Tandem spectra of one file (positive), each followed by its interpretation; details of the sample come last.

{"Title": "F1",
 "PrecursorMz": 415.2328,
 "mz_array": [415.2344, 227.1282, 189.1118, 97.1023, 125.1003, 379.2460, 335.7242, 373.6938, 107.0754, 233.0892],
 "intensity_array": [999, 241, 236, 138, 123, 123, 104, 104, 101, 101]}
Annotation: Ion formula C21H35O8+; adduct and structure open. This scan alone may not settle the call. Retention time: 257 s.

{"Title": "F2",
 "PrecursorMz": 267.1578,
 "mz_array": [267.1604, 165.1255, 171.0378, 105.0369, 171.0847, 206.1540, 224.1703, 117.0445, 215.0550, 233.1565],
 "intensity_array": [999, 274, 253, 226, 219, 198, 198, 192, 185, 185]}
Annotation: Ion formula probably C15H23O4+. This scan alone may not settle the call. Retention time: 276 s.

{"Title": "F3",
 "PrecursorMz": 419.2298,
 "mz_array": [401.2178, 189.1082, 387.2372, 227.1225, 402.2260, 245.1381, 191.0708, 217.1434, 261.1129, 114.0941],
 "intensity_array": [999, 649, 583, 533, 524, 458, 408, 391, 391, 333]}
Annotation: Ion formula probably C20H35O9+. This scan alone may not settle the call. Much of the strong signal is not assigned to this ion. Retention time: 249 s.

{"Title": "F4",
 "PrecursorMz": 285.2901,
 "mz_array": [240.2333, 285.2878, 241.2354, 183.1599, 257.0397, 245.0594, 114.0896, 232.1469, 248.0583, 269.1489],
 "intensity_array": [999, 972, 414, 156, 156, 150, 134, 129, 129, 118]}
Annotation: Ion formula C17H37N2O+; adduct and structure open. This scan alone may not settle the call. Retention time: 282 s.

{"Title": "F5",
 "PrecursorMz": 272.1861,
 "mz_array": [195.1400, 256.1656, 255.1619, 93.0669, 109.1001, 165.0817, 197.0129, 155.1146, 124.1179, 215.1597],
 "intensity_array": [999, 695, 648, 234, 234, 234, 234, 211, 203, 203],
 "ann": ["C12H19O2+ (loss of C2H7NO2)", "", "C14H23O4+ (loss of NH3)", "", "C8H13+ (loss of C6H13NO4)", "", "", "", "", ""]}
Annotation: Ion formula probably C14H26NO4+. This scan alone may not settle the call. Retention time: 270 s.

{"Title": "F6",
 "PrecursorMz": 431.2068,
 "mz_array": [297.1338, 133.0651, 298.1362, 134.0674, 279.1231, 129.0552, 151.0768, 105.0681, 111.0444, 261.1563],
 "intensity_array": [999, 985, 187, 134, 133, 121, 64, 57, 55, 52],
 "ann": ["C15H21O6+ (loss of C9H10O)", "C9H9O+", "", "", "C15H19O5+ (loss of C9H12O2)", "C6H9O3+", "C9H11O2+", "C8H9+", "C6H7O2+", ""]}
Annotation: Ion formula probably C24H31O7+. Retention time: 297 s.

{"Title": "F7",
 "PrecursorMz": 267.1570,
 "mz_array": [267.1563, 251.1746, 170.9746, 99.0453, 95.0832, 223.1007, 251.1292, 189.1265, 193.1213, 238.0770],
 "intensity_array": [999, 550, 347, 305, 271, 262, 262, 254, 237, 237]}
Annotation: Ion formula probably C15H23O4+. This scan alone may not settle the call. Much of the strong signal is not assigned to this ion. Retention time: 256 s.

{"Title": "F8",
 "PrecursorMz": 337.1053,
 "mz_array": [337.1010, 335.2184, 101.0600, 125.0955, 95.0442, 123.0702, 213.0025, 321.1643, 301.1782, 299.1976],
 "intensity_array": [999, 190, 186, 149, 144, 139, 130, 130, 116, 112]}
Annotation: Ion formula probably C18H18NaO5+. This ion alone may not settle the call. Retention time: 253 s.

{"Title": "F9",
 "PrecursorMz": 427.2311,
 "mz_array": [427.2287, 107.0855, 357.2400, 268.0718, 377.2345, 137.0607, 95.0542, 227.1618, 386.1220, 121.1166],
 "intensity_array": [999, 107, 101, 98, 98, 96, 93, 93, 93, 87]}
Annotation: Ion formula C20H36NaO8+; adduct and structure open. This ion alone may not settle the call. Retention time: 250 s.

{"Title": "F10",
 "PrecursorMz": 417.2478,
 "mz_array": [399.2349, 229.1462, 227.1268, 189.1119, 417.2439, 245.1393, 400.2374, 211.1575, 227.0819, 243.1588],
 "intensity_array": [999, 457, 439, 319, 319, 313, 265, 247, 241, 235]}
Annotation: Ion formula probably C21H37O8+. This scan alone may not settle the call. Much of the strong signal is not assigned to this ion. Retention time: 279 s.

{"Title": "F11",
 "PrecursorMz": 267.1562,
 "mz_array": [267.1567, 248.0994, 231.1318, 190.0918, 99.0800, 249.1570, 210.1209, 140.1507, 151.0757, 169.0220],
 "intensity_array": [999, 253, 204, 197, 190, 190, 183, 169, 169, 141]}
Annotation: Ion formula probably C15H23O4+. This scan alone may not settle the call. Retention time: 263 s.

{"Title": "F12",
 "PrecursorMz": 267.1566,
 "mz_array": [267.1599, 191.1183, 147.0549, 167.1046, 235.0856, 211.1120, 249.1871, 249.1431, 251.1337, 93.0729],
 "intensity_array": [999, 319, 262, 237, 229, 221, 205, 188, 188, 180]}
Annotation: Ion formula probably C15H23O4+. This scan alone may not settle the call. Retention time: 289 s.

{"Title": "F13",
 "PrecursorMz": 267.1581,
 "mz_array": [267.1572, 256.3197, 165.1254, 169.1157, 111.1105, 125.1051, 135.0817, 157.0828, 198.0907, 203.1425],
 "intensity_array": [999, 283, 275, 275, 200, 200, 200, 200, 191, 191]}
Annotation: Ion formula probably C15H23O4+. This scan alone may not settle the call. Retention time: 271 s.

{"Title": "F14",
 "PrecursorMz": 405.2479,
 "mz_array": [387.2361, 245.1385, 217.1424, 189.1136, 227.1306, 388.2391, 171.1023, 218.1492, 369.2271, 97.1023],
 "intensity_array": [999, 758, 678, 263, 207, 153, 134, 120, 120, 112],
 "ann": ["C20H35O7+ (loss of H2O)", "C12H21O5+ (loss of C8H16O3)", "C11H21O4+ (loss of C9H16O4)", "C9H17O4+", "C12H19O4+ (loss of C8H18O4)", "", "C9H15O3+", "", "C20H33O6+ (loss of 2 H2O)", "C7H13+"]}
Annotation: Ion formula probably C20H37O8+. Retention time: 248 s.

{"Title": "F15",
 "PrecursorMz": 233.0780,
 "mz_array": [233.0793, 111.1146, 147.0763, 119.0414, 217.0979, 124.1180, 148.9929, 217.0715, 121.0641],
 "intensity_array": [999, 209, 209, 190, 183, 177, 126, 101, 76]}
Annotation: Ion formula probably C11H14NaO4+. This scan alone may not settle the call. Retention time: 300 s.

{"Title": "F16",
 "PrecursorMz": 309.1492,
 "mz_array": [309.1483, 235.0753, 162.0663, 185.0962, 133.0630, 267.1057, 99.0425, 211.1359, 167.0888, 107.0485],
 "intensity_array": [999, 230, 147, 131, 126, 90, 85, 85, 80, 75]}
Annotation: Ion formula probably C20H21O3+. Retention time: 288 s.

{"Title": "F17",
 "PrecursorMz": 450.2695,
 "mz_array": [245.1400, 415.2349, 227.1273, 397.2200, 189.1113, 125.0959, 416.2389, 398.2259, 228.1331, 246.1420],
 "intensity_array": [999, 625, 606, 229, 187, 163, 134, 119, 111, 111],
 "ann": ["C12H21O5+", "C21H35O8+ (loss of H2O + NH3)", "C12H19O4+", "C21H33O7+ (loss of 2 H2O + NH3)", "C9H17O4+", "C8H13O+", "", "", "", ""]}
Annotation: Ion formula probably C21H40NO9+. Retention time: 257 s.

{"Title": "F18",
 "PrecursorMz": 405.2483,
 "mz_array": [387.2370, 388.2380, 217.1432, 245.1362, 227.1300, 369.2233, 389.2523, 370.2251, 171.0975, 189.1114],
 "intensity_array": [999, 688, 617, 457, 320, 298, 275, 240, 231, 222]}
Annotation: Ion formula C20H37O8+; adduct and structure open. This scan alone may not settle the call. Retention time: 253 s.

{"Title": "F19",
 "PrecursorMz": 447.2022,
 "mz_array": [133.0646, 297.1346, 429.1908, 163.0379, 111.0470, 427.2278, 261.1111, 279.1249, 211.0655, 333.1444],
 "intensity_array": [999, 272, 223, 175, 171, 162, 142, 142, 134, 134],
 "ann": ["C9H9O+", "C15H21O6+ (loss of C9H10O2)", "C24H29O7+ (loss of H2O)", "C9H7O3+", "", "", "C15H17O4+ (loss of C9H14O4)", "C15H19O5+ (loss of C9H12O3)", "", ""]}
Annotation: Ion formula probably C24H31O8+. Retention time: 265 s.

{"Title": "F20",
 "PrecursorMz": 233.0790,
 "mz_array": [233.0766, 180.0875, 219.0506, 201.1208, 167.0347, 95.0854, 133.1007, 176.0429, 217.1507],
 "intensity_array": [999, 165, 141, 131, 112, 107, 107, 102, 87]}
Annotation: Ion formula probably C11H14NaO4+. Retention time: 270 s.

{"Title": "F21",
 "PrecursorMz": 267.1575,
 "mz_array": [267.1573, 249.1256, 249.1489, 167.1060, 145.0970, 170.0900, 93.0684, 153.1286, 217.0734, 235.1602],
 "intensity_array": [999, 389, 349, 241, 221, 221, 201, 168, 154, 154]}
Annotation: Ion formula probably C15H23O4+. This scan alone may not settle the call. Retention time: 253 s.

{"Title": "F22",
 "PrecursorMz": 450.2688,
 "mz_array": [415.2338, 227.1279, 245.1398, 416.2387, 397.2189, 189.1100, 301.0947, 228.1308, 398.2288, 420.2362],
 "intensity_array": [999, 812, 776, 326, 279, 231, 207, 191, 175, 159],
 "ann": ["C21H35O8+ (loss of H2O + NH3)", "C12H19O4+", "C12H21O5+", "", "C21H33O7+ (loss of 2 H2O + NH3)", "C9H17O4+", "", "", "", ""]}
Annotation: Ion formula probably C21H40NO9+. Retention time: 261 s.

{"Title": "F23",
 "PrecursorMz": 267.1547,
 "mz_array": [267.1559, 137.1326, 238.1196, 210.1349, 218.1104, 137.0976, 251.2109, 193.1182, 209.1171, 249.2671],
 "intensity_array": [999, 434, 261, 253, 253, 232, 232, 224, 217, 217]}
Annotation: Not annotated. Retention time: 264 s.

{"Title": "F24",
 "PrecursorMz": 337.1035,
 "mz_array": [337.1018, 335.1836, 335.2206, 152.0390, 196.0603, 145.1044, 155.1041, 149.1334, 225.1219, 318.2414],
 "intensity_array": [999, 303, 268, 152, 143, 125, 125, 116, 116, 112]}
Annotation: Fragments with one fitting formula: 149.1334 C11H17+. Retention time: 281 s.

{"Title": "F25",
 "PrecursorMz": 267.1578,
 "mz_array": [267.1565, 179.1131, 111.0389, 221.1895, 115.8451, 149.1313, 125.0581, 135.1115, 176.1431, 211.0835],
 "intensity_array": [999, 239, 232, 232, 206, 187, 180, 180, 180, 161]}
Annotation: Ion formula probably C15H23O4+. This scan alone may not settle the call. Retention time: 268 s.

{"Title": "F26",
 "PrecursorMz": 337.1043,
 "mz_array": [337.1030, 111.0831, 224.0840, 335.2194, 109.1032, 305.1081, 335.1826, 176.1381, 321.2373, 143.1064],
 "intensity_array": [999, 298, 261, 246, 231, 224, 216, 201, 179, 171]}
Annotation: Ion formula C18H18NaO5+; adduct and structure open. This ion alone may not settle the call. Much of the strong signal is not assigned to this ion. Retention time: 288 s.

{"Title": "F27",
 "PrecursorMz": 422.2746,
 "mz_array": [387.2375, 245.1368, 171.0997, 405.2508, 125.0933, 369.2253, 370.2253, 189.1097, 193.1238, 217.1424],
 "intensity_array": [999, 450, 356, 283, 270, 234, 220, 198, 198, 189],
 "ann": ["C21H33F2O4+ (loss of H2O + NH3)", "", "", "", "", "C21H31F2O3+ (loss of 2 H2O + NH3)", "", "", "", ""]}
Annotation: C21H38F2NO5+; most likely C21H34F2O5 as [M+NH4]+. No structure assigned. This scan alone may not settle the call. Retention time: 251 s.
Candidates for C21H34F2O5 [M+NH4]+, with the chance of each: 35% cobiprostone, CCC(C)CC(F)(F)C1(O)CCC2C(CC(=O)C2CCCCCCC(=O)O)O1; 65% none of these

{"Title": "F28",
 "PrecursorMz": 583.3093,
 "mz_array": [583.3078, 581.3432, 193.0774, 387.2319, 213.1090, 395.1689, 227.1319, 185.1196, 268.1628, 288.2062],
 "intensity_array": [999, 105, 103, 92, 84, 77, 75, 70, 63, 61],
 "ann": ["C28H48NaO11+ precursor", "", "", "", "C9H18NaO4+", "C18H28NaO8+ (loss of C10H20O3)", "", "", "", ""]}
Annotation: Ion formula probably C28H48NaO11+. This ion alone may not settle the call. Retention time: 298 s.

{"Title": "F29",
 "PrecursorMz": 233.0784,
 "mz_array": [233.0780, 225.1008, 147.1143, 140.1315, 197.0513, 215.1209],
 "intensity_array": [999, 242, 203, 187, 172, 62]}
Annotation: Ion formula probably C11H14NaO4+. This scan alone may not settle the call. Retention time: 293 s.

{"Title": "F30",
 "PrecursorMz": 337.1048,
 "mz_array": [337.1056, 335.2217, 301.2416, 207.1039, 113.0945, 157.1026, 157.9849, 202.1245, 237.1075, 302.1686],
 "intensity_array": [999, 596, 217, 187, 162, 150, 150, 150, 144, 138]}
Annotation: Ion formula C18H18NaO5+; adduct and structure open. This ion alone may not settle the call. Retention time: 292 s.

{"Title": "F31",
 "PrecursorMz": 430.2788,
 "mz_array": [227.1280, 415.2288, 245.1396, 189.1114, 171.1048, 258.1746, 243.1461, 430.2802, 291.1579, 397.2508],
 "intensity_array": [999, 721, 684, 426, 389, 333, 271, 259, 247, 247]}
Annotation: No confident match or formula. Retention time: 256 s.

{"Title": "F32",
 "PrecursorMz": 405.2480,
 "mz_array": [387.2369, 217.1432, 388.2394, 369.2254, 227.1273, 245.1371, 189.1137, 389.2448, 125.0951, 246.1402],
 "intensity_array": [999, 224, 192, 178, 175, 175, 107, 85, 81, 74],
 "ann": ["C20H35O7+ (loss of H2O)", "C11H21O4+ (loss of C9H16O4)", "", "C20H33O6+ (loss of 2 H2O)", "C12H19O4+ (loss of C8H18O4)", "C12H21O5+ (loss of C8H16O3)", "C9H17O4+", "", "C8H13O+", ""]}
Annotation: Ion formula probably C20H37O8+. Retention time: 251 s.

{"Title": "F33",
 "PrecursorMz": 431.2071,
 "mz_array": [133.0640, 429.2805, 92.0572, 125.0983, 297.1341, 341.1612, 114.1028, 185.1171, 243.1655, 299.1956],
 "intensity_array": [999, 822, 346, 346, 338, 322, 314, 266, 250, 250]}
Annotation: Ion formula C24H31O7+; adduct and structure open. This scan alone may not settle the call. Much of the strong signal is not assigned to this ion. Retention time: 299 s.

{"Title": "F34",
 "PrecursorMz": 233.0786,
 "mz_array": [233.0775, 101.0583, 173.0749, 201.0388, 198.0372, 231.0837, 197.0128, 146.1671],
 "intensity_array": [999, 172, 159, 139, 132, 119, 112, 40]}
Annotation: Ion formula probably C11H14NaO4+. This scan alone may not settle the call. Retention time: 292 s.

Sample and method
Organism listed for the study: Homo sapiens
Instrument: maXis
Preparation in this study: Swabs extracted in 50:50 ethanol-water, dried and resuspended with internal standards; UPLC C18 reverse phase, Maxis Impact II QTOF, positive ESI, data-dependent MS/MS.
Time: Week 11
Method: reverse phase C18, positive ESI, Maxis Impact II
Material: shirt swab
Dataset: Lululemon clothes study
